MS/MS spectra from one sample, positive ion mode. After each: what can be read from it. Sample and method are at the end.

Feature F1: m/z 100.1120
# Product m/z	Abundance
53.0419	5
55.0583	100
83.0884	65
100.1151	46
Ion formula C6H14N+; adduct and structure open. This scan alone may not settle the call. Retention 1.8 min.

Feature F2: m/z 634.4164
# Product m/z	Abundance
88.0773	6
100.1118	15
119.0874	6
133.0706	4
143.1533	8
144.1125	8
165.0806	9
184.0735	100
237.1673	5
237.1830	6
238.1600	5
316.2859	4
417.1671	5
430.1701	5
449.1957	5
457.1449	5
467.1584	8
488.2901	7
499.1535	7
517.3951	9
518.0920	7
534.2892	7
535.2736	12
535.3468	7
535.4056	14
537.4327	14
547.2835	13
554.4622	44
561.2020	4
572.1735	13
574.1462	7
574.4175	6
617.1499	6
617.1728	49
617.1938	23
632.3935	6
Mass differences fit SO3 to 554.4622. By mass alone: 144.1125 C6H14N3O+, 100.1118 C6H14N+. Formula: undetermined. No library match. Retention 1.8 min.

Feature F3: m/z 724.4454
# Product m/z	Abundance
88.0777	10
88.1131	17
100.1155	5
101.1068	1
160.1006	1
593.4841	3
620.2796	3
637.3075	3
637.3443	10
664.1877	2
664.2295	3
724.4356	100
By mass alone: 101.1068 C5H13N2+, 88.1131 C5H14N+. Formula: undetermined. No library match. Retention 3.4 min.

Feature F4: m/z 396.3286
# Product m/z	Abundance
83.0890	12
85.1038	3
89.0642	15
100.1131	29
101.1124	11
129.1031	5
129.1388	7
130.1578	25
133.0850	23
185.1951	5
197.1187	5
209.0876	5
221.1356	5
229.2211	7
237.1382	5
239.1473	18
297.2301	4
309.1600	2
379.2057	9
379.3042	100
Mass differences fit NH3 to 379.3042. By mass alone: 129.1388 C7H17N2+, 129.1031 C6H13N2O+, 100.1131 C6H14N+. Formula: undetermined. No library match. Retention 1.1 min.

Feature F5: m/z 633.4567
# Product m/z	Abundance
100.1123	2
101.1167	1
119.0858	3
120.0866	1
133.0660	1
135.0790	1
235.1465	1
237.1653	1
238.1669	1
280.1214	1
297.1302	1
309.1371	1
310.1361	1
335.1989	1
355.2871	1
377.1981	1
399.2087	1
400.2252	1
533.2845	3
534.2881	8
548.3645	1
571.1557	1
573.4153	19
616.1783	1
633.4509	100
Best ion formula, uncertain: C32H66NaO10+. Another ion of the same compound would help confirm this. Retention 2.3 min.

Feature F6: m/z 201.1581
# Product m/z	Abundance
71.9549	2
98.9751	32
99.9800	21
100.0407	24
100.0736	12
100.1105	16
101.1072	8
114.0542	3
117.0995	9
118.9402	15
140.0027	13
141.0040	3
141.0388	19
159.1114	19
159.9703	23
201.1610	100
Mass differences fit C3H6 to 159.1114. By mass alone: 114.0542 C5H8NO2+, 101.1072 C5H13N2+. Formula: undetermined. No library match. Retention 3.0 min.

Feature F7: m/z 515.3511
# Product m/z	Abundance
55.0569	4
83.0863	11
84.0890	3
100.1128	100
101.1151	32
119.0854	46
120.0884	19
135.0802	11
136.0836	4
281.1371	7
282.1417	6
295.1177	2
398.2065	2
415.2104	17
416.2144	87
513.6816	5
By mass alone: 119.0854 C9H11+, 100.1128 C6H14N+, 83.0863 C6H11+. Formula: undetermined. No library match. Retention 0.6 min.

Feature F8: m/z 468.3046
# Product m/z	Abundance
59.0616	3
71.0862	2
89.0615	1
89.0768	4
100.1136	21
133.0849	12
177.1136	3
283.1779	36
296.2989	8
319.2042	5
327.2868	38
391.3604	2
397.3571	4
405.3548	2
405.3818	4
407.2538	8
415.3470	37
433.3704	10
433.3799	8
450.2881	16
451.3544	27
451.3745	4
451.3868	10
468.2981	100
Mass differences fit C2H8NO4P to 327.2868. By mass alone: 71.0862 C5H11+. Formula: undetermined. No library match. Retention 2.0 min.

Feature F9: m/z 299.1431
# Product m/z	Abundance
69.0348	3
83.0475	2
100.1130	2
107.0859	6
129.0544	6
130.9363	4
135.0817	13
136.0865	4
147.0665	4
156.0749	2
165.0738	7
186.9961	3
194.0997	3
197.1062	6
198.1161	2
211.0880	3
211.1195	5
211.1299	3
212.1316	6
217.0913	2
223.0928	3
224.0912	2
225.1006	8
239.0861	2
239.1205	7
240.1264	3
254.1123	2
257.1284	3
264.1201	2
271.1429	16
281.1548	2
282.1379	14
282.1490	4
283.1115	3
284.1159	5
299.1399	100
By mass alone: 107.0859 C8H11+, 100.1130 C6H14N+. Formula: undetermined. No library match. Retention 0.5 min.

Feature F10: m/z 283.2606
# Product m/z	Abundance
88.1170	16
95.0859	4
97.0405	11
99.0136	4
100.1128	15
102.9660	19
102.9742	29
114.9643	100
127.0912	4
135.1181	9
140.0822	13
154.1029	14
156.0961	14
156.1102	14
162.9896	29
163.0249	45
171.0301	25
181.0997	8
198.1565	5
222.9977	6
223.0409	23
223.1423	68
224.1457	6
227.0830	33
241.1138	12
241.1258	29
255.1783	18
Formula: undetermined. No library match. Retention 3.3 min.

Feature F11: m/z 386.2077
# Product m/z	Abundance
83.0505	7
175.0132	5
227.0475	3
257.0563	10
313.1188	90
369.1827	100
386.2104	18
Best ion formula, uncertain: C19H33NO5P+. (p = 0.57). Retention 0.7 min.
Peak assignments: m/z 257.0563 C11H14O5P+ (C8H19N lost); m/z 313.1188 C15H22O5P+ (C4H11N lost); m/z 369.1827 C19H30O5P+ (NH3 lost); m/z 386.2104 C19H33NO5P+ precursor

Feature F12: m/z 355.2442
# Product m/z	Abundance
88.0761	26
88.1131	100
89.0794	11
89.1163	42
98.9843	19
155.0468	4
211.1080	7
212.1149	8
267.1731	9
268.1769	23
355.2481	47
By mass alone: 88.1131 C5H14N+, 88.0761 C4H10NO+. Formula: undetermined. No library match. Retention 1.1 min.

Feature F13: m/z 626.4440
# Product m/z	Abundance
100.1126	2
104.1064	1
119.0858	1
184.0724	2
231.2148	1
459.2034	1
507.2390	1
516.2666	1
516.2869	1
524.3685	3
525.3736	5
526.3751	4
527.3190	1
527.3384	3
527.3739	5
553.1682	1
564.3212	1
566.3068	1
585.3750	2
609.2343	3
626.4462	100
By mass alone: 119.0858 C9H11+, 104.1064 C5H14NO+, 100.1126 C6H14N+. Formula: undetermined. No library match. Retention 2.4 min.

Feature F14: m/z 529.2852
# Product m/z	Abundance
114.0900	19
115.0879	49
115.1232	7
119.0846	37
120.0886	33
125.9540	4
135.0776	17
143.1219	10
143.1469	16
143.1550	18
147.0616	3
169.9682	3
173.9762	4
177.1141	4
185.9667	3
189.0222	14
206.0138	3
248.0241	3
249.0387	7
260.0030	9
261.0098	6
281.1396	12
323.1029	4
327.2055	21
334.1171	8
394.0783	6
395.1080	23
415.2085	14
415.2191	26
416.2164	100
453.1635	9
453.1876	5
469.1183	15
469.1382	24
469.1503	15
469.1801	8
By mass alone: 143.1550 C8H19N2+, 115.1232 C6H15N2+. Formula: undetermined. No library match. Retention 0.6 min.

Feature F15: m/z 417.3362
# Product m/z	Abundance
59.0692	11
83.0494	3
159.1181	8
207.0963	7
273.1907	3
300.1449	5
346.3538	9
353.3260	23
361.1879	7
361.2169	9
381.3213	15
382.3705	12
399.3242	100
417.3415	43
C27H45O3+; most likely C27H44O3 as [M+H]+. No structure assigned. (p = 0.86). Retention 3.2 min.
Peak assignments: m/z 399.3242 C27H43O2+ (H2O lost); m/z 417.3415 C27H45O3+ precursor

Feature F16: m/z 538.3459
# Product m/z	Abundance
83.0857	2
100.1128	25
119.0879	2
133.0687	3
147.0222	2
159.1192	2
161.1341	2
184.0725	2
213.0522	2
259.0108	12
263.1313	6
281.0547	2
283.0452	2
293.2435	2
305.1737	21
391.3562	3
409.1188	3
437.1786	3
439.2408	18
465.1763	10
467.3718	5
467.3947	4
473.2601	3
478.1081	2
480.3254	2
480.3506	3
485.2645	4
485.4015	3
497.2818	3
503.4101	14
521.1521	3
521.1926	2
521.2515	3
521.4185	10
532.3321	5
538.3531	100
By mass alone: 100.1128 C6H14N+, 83.0857 C6H11+. Formula: undetermined. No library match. Retention 1.7 min.

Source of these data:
Organism: Homo sapiens
This injection: method: reversed-phase LC-MS, positive mode, QTOF; clinical group: scleroderma, high risk, borderline pulmonary pressures; treatment: peak exercise; material: plasma
Dataset: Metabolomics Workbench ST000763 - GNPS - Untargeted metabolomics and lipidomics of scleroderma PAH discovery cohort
